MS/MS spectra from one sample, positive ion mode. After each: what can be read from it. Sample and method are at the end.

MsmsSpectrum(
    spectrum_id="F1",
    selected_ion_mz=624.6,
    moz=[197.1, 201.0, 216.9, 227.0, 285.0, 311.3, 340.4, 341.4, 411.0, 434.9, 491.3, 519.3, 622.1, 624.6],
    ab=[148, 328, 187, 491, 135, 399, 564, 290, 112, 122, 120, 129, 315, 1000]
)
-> Tentative composition C40H82NO3+. This spectrum alone may not be enough to confirm it. tR 10.8 min.

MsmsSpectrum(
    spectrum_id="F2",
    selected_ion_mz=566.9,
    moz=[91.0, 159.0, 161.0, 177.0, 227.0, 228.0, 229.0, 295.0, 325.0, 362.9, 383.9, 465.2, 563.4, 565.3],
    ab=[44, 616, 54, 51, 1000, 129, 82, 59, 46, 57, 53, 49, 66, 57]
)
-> Reads as inorganic or metal-containing ion. Confidence 0.65. tR 11.5 min.

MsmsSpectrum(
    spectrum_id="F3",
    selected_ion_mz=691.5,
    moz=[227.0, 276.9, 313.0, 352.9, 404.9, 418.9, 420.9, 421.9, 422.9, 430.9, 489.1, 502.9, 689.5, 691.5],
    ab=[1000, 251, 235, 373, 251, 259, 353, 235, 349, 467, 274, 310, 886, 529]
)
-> Reads as inorganic or metal-containing ion. Confidence 0.65. tR 10.9 min.

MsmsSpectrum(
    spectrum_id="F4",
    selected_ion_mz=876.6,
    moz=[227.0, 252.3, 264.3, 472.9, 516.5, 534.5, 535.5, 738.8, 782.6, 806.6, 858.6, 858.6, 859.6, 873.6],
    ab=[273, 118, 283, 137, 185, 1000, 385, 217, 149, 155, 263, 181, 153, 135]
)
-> Tentative composition C47H90NO13+. tR 9.8 min.

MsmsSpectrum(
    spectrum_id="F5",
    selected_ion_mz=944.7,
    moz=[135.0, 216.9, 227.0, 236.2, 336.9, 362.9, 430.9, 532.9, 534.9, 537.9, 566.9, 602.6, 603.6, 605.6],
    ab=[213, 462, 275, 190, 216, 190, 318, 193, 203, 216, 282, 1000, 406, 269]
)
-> Tentative composition C52H98NO13+. tR 11.2 min.

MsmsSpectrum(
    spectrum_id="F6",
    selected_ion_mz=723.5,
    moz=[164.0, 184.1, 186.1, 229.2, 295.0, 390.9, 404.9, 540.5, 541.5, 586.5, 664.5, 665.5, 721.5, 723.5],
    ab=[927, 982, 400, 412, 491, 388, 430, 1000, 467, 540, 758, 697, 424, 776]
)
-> Tentative composition C39H77N2NaO6P+. Another ion of the same compound would help confirm this. tR 10.0 min.

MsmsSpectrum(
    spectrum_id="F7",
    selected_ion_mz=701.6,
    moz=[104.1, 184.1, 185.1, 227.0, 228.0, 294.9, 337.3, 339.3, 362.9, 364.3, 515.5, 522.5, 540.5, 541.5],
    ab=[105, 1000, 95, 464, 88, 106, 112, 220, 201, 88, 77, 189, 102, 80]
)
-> A weak lead: SM 34:2;O2, C39H77N2O6P, [M+H]+. tR 10.1 min.

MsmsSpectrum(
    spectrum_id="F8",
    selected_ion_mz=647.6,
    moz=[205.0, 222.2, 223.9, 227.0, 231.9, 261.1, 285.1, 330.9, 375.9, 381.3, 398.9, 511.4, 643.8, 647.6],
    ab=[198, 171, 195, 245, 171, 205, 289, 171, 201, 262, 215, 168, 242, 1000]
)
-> Reads as inorganic or metal-containing ion. Confidence 0.65. tR 10.7 min.

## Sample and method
Source: Homo sapiens
Acquired on: maXis
Extract: ethyl acetate then methanol
Method: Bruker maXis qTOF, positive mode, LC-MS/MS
Clinical group: cystic fibrosis
Material: sputum
Study: CF Sputum Samples Exacerbation Longitudinal
